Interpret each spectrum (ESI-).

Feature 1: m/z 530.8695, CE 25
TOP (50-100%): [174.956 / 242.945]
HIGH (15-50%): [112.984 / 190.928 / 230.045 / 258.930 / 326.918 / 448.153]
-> Reads as inorganic or metal-containing ion. It comes off at 4.0 min.

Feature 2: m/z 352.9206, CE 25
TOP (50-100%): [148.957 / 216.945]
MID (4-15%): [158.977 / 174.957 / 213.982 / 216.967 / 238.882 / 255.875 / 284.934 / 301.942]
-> Reads as inorganic or metal-containing ion. It comes off at 4.0 min.

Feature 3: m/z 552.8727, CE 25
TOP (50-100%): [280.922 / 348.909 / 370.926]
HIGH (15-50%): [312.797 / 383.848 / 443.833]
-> Reads as inorganic or metal-containing ion. It comes off at 4.0 min.

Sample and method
Organism or sample type: Homo sapiens
MS platform: ABI Sciex 6600 TripleTOF
Study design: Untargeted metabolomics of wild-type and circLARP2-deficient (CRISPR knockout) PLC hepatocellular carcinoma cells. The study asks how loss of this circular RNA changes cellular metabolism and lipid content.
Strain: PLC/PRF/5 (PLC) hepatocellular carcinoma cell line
Genotype: wild type
Material: Cultured cells
Sample: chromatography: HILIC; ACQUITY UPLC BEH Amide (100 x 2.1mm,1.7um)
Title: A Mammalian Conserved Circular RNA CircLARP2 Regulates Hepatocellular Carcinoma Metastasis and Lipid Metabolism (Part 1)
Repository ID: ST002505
